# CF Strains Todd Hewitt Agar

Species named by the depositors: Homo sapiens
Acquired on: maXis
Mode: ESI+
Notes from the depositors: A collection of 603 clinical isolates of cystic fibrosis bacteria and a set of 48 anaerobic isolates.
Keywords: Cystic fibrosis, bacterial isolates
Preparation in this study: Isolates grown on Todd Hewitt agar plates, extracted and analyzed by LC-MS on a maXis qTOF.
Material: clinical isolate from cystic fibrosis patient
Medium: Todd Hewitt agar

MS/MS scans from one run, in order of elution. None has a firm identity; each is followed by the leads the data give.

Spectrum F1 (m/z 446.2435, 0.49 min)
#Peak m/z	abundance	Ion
84.0803	38	C5H10N+
86.0996	12
104.0539	18
116.0703	25	C5H10NO2+
129.1014	21	C6H13N2O+
130.0679	30	C6H12NS+
130.0850	24	C6H12NO2+
130.1051	13
132.1011	13	C6H14NO2+
137.0457	19	C5H5N4O+
147.1125	58	C6H15N2O2+
175.0875	23
203.0836	14
215.1414	19	C15H19O+
226.1537	34	C11H20N3O2+
227.1525	18	C15H19N2+
229.1532	14	C11H21N2O3+
235.1200	31
244.1646	100	C11H22N3O3+
245.1678	33
267.0575	13
315.2035	33	C14H27N4O4+
Ion C19H36N5O5S+, likely [M+H]+ of C19H35N5O5S; structure open. Class: Polypeptides. This scan alone may not settle the call.
Candidates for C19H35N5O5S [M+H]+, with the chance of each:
- CSCCC(N)C(=O)NC(C)C(=O)N1CCCC1C(=O)NC(CCCCN)C(=O)O (in silico) 0.19
- something else 0.81

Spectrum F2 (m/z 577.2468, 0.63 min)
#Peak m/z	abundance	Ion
102.0550	13	C4H8NO2+
122.8783	15
133.0617	18	C4H9N2O3+
145.0980	18	C6H13N2O2+
152.0569	24	C5H6N5O+
173.0611	13
174.0377	13
189.0885	19	C8H9N6+
201.1209	30
215.1039	13	C10H11N6+
217.0807	100
219.0858	15
226.0809	26	C9H12N3O4+
227.0666	54
229.1176	27
244.0899	63
262.1016	35	C9H16N3O6+
276.1468	13
306.0853	12	C17H12N3O3+
316.1510	54
317.1536	16
347.1354	13
Ion C22H37N6O12+, likely [M+H]+ of C22H36N6O12; structure open. Class: Carboxylic acids and derivatives.

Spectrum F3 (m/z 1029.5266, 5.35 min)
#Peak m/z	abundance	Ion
111.0406	12
142.1284	16
147.0653	20	C6H11O4+
148.0666	14
170.0950	13
203.1745	12
205.1956	14	C15H25+
229.1953	12	C17H25+
235.2234	12
260.0638	12
295.3330	11	C21H43+
305.0843	15	C12H17O9+
340.1042	13
365.3357	12
423.3607	100	C30H47O+
424.3657	34
425.3686	12
582.3860	15
599.3968	13
691.4258	11	C35H63O13+
721.4233	13	C32H65O17+
824.6389	11
[M+H]+ of C51H80O21; probably Pisumsaponin I, CC1OC(OC2C(OC3C(OC4CCC5(C)C(CCC6(C)C5CC=C5C7CC(C)(C)CC(OC(=O)CC(=O)O)C7(C)CCC56C)C4(C)CO)OC(C(=O)O)C(O)C3O)OC(CO)C(O)C2O)C(O)C(O)C1O or a near isomer.
Candidates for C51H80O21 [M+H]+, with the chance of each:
- Pisumsaponin I, CC1OC(OC2C(OC3C(OC4CCC5(C)C(CCC6(C)C5CC=C5C7CC(C)(C)CC(OC(=O)CC(=O)O)C7(C)CCC56C)C4(C)CO)OC(C(=O)O)C(O)C3O)OC(CO)C(O)C2O)C(O)C(O)C1O 0.32
- 3-(4'O-Malonyl)Rha(1-2)Gal(1-2)GluA-Soyasaponenol B( NMR), CC1OC(OC2C(OC3C(OC4CCC5(C)C(CCC6(C)C5CC=C5C7CC(C)(C)CC(O)C7(C)CCC56C)C4(C)CO)OC(C(=O)O)C(O)C3O)OC(CO)C(O)C2O)C(O)C(O)C1OC(=O)CC(=O)O 0.23
- something else 0.45

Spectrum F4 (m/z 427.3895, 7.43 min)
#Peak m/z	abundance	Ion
99.0412	12
147.1152	11	C11H15+
151.1083	10	C5H15N2O3+
153.0548	11	C8H9O3+
158.9865	11
167.0367	10
184.0759	13
186.1152	10
193.0867	10
194.9613	12
197.0821	10
204.0327	10
215.0851	12
226.1121	10
301.1626	9
310.2690	9
324.3251	100	C21H42NO+
324.3630	21	C22H46N+
325.3272	20
325.3615	10
353.2138	10
356.2314	11
Ion C25H51N2O3+, likely [M+H]+ of C25H50N2O3; structure open. This scan alone may not settle the call.
Candidates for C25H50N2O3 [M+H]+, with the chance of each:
- carboxymethyl-dimethyl-[3-(octadecanoylamino)propyl]azanium, CCCCCCCCCCCCCCCCCC(=O)NCCC[N+](C)(C)CC(=O)[O-] 0.31
- CC(C)CCCCCCCCCCCCCCC(=O)NCCC[N+](C)(C)CC(=O)[O-] 0.05
- something else 0.64

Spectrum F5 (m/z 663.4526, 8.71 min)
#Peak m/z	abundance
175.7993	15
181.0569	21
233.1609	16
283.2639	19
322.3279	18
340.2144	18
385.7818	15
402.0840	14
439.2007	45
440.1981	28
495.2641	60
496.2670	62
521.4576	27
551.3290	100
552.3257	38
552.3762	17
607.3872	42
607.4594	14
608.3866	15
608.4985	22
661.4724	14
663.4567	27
[M+H]+ of C42H63O4P; a weak lead is Tris(2,4-di-tert-butylphenyl)phosphate, CC(C)(C)c1ccc(OP(=O)(Oc2ccc(C(C)(C)C)cc2C(C)(C)C)Oc2ccc(C(C)(C)C)cc2C(C)(C)C)c(C(C)(C)C)c1 or something close to it.

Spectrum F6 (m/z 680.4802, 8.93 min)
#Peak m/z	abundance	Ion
61.0673	17
132.0450	17
147.0742	17
151.0350	17
242.2851	17	C16H36N+
251.1175	24
268.1273	20
350.3317	17
398.2304	17
427.3211	22
439.1990	38	C26H32O4P+
483.3612	18
495.2644	69	C30H40O4P+
496.2693	34
551.3283	100	C34H48O4P+
551.8795	20
552.3331	53
589.4230	18
607.3895	61	C38H56O4P+ (loss of C4H11N)
608.3929	47
663.4521	63	C42H64O4P+ (loss of NH3)
664.4432	65	C41H63NO4P+ (loss of CH4)
Best ion formula, uncertain: C42H67NO4P+.

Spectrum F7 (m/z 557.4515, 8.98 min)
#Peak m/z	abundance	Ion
87.0401	12
89.0583	9
182.8963	10
184.8853	9
195.0554	10
224.0596	10
226.0401	9
255.2740	11
260.2400	10
282.0562	10
299.0615	10
301.0794	10
301.2112	100	C15H29N2O4+
302.2159	18
309.8135	9
345.1488	9
348.2878	10
361.1857	11
449.2309	9
471.4595	12
499.4401	9
541.3842	9
Best ion formula, uncertain: C31H61N2O6+. This scan alone may not settle the call.

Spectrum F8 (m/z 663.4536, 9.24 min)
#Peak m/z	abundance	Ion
153.9070	11
363.1714	17
381.3017	22
384.1458	14
439.2007	34	C26H32O4P+
440.2073	17
442.2146	12
494.0710	12
495.2667	81	C30H40O4P+
495.5081	11
496.2711	40
497.2749	18
551.3287	100	C34H48O4P+
551.4438	11
552.3334	44
552.8936	13
579.9156	12
607.3824	45
607.4553	19
608.3914	27
609.3945	19
663.4551	30	C42H64O4P+ (precursor)
Tentatively Tris(2,4-di-tert-butylphenyl)phosphate, CC(C)(C)c1ccc(OP(=O)(Oc2ccc(C(C)(C)C)cc2C(C)(C)C)Oc2ccc(C(C)(C)C)cc2C(C)(C)C)c(C(C)(C)C)c1 (C42H63O4P, [M+H]+).
Candidates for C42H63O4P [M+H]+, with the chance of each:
- Tris(2,4-di-tert-butylphenyl)phosphate, CC(C)(C)c1ccc(OP(=O)(Oc2ccc(C(C)(C)C)cc2C(C)(C)C)Oc2ccc(C(C)(C)C)cc2C(C)(C)C)c(C(C)(C)C)c1 0.52
- tris(3,5-ditert-butylphenyl) phosphate, CC(C)(C)c1cc(OP(=O)(Oc2cc(C(C)(C)C)cc(C(C)(C)C)c2)Oc2cc(C(C)(C)C)cc(C(C)(C)C)c2)cc(C(C)(C)C)c1 0.05
- tris(2,5-ditert-butylphenyl) phosphate, CC(C)(C)c1ccc(C(C)(C)C)c(OP(=O)(Oc2cc(C(C)(C)C)ccc2C(C)(C)C)Oc2cc(C(C)(C)C)ccc2C(C)(C)C)c1 0.04
- tris(3,4-ditert-butylphenyl) phosphate, CC(C)(C)c1ccc(OP(=O)(Oc2ccc(C(C)(C)C)c(C(C)(C)C)c2)Oc2ccc(C(C)(C)C)c(C(C)(C)C)c2)cc1C(C)(C)C 0.04
- CC(C)(C)c1ccc(OP(Oc2ccc(C(C)(C)C)cc2C(C)(C)C)Oc2ccc(C(C)(C)C)c(O)c2C(C)(C)C)c(C(C)(C)C)c1 (in silico) 0.03
- something else 0.32
